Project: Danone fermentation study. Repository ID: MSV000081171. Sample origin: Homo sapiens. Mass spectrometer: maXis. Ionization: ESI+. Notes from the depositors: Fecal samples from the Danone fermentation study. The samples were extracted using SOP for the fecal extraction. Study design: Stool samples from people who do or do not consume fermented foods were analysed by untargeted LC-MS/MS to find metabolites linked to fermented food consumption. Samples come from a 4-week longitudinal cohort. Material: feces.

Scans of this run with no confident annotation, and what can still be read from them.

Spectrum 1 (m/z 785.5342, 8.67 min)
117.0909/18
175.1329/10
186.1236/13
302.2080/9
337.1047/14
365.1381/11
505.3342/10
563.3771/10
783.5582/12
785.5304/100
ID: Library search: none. No formula scored well. By mass alone: 117.0909 C6H13O2+.

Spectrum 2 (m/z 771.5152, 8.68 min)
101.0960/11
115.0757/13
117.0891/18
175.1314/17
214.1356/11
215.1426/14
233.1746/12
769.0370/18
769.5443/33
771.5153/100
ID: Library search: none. No formula scored well. By mass alone: 101.0960 C6H13O+.

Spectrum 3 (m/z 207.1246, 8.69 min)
83.0592/8 C4H7N2+
109.0686/2
124.0870/19 C6H10N3+ (C4H5NO lost)
125.0667/2
148.0882/27
149.0911/5
165.0928/10
165.1134/58 C8H13N4+ (C2H2O lost)
166.0941/13
207.1221/100 precursor
ID: C10H15N4O+; most likely C10H14N4O as [M+H]+. No structure assigned. This scan alone may not settle the call. Estimated probability 0.79.

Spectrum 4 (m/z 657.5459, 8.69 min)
149.1310/4
181.1203/3
261.1852/3
265.2521/4 C18H33O+
283.2623/35 C18H35O2+
284.2663/11
355.2668/3
357.2781/100 C24H37O2+
358.2815/31
655.4874/8
ID: C42H73O5+; most likely C42H72O5 as [M+H]+. No structure assigned. Class: Steroids and steroid derivatives. This scan alone may not settle the call. Estimated probability 0.80.
Structure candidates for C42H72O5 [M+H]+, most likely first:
CCCCCCCCC=CCCCCCCCC(=O)OC1CCC2(C)C(CCC3C2CC(O)C2(C)C(C(C)CCC(=O)O)CCC32)C1: 0.23
CCCCCCCCC=CCCCCCCCC(=O)OC1CCC2(C)C(C1)CC(O)C1C2CCC2(C)C(C(C)CCC(=O)O)CCC12 (in silico): 0.06
CCCCCCCCC=CCCCCCCCC(=O)OC1CC2CC(O)CCC2(C)C2CCC3(C)C(C(C)CCC(=O)O)CCC3C12: 0.03
none of these: 0.68

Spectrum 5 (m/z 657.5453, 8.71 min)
135.1161/4
147.1166/3
201.1630/3
261.1834/3
265.2516/5 C18H33O+
283.2636/35 C18H35O2+
284.2674/7
357.2786/100 C24H37O2+
358.2818/28
359.2854/5
ID: C42H73O5+; most likely C42H72O5 as [M+H]+. No structure assigned. Class: Steroids and steroid derivatives. Estimated probability 0.82.
Structure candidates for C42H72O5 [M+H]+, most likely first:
CCCCCCCCC=CCCCCCCCC(=O)OC1CCC2(C)C(CCC3C2CC(O)C2(C)C(C(C)CCC(=O)O)CCC32)C1: 0.30
CCCCCCCCC=CCCCCCCCC(=O)OC1CCC2(C)C(C1)CC(O)C1C2CCC2(C)C(C(C)CCC(=O)O)CCC12 (in silico): 0.07
none of these: 0.63

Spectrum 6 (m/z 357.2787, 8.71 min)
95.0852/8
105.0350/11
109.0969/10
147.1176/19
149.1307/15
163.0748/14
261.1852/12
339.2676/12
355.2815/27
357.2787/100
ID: Tentative composition C24H37O2+.

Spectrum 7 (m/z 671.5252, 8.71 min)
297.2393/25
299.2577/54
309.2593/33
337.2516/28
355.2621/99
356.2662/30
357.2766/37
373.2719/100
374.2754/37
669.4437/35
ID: Tentative composition C42H71O6+.

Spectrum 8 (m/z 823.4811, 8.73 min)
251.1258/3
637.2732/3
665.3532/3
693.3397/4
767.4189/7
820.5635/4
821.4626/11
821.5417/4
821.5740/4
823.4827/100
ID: Tentative composition C42H72NaO14+.
